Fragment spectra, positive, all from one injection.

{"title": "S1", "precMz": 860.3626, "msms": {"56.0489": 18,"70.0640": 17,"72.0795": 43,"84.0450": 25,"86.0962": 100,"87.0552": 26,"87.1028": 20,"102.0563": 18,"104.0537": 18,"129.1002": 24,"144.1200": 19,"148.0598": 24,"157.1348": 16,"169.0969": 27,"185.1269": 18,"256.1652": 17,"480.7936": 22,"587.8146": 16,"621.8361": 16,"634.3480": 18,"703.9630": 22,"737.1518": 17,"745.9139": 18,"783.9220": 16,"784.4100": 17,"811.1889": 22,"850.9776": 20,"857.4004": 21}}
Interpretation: Low-mass fragments fit 87.0552 C3H7N2O+, 86.0962 C5H12N+, 84.0450 C4H6NO+. Possible markers: 86.0962 (leucine or isoleucine immonium), 84.0450 (glutamate or glutamine fragment). Formula: undetermined. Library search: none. tR 11.4 min.

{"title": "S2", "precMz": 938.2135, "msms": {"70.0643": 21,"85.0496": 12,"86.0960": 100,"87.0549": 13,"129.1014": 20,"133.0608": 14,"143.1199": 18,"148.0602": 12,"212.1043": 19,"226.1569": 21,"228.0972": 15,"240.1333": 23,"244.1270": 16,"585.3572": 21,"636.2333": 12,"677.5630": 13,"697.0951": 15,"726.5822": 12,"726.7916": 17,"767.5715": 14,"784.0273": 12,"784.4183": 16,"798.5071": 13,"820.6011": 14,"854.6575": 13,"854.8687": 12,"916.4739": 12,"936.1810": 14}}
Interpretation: Low-mass fragments fit 87.0549 C3H7N2O+, 86.0960 C5H12N+. Possible markers: 86.0960 (leucine or isoleucine immonium). Formula: undetermined. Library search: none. tR 11.4 min.

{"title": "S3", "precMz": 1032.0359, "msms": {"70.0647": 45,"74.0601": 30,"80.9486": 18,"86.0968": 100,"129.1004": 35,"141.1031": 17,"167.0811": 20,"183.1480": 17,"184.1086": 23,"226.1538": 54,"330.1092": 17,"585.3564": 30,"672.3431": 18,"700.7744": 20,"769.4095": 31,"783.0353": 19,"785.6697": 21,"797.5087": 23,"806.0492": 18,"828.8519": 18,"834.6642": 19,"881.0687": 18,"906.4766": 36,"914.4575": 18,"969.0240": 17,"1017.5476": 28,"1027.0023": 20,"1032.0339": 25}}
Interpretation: Low-mass fragments fit 141.1031 C7H13N2O+, 86.0968 C5H12N+, 74.0601 C3H8NO+, 70.0647 C4H8N+. Possible markers: 86.0968 (leucine or isoleucine immonium), 70.0647 (proline immonium). Formula: undetermined. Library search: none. tR 11.5 min.

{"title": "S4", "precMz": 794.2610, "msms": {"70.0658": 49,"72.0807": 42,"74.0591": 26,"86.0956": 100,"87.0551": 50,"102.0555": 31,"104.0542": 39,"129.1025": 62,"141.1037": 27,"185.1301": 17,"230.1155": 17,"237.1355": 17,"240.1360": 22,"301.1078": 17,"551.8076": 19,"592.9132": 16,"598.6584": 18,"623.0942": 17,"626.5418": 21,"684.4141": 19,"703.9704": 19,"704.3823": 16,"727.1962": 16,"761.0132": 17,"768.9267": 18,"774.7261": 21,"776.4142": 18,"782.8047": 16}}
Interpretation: Low-mass fragments fit 129.1025 C6H13N2O+, 102.0555 C4H8NO2+, 87.0551 C3H7N2O+, 72.0807 C4H10N+, 70.0658 C4H8N+. Possible markers: 70.0658 (proline immonium). Formula: undetermined. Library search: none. tR 11.5 min.

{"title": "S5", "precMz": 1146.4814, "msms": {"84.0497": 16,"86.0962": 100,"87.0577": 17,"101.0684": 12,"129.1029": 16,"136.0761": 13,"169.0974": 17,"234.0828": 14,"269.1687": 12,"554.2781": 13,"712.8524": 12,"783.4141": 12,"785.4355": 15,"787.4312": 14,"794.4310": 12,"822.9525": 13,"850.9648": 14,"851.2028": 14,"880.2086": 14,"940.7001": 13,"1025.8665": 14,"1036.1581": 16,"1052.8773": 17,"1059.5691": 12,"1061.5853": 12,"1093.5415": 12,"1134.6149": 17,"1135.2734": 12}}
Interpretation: Low-mass fragments fit 169.0974 C8H13N2O2+, 136.0761 C8H10NO+, 129.1029 C6H13N2O+, 86.0962 C5H12N+. Possible markers: 86.0962 (leucine or isoleucine immonium). Formula: undetermined. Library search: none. tR 11.6 min.

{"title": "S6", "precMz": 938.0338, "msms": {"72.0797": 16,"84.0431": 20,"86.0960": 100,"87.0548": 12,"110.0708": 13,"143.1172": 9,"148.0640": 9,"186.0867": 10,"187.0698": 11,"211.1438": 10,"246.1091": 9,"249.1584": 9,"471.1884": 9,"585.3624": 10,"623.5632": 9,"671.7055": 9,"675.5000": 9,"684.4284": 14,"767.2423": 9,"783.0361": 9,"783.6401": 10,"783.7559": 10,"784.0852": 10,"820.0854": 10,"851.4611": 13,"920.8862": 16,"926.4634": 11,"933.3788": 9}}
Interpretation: Low-mass fragments fit 110.0708 C5H8N3+, 87.0548 C3H7N2O+, 86.0960 C5H12N+. Possible markers: 86.0960 (leucine or isoleucine immonium). Formula: undetermined. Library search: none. tR 11.6 min.

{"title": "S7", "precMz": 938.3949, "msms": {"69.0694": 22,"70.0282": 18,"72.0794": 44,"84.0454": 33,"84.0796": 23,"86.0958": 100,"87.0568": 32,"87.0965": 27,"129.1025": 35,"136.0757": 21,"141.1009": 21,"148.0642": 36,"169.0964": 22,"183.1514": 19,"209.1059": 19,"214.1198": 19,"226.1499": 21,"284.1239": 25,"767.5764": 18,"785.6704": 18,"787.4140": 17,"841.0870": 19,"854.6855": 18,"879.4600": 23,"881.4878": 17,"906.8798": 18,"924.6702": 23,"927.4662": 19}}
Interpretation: Low-mass fragments fit 136.0757 C8H10NO+, 129.1025 C6H13N2O+, 69.0694 C5H9+. Possible markers: 136.0757 (tyrosine immonium). Formula: undetermined. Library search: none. tR 11.6 min.

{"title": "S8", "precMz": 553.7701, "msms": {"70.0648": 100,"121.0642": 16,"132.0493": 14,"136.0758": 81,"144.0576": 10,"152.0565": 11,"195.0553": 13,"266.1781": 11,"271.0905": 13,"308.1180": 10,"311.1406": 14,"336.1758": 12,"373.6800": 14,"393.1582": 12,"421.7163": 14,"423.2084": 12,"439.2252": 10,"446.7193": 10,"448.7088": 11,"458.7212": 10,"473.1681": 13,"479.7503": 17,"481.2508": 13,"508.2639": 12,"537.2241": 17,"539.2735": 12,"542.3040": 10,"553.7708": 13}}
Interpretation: Low-mass fragments fit 136.0758 C8H10NO+, 70.0648 C4H8N+. Possible markers: 136.0758 (tyrosine immonium), 70.0648 (proline immonium). Formula: undetermined. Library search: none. tR 11.8 min.

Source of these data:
Source: Pseudomonas aeruginosa
Acquired on: timsTOF Pro
Sample: time: grown to OD600 about 2; medium: LB medium; extract: methanol; method: reversed-phase C18 LC-MS, ESI positive, timsTOF Pro; strain: isolate MHH16563; material: bacterial cell pellet
Study: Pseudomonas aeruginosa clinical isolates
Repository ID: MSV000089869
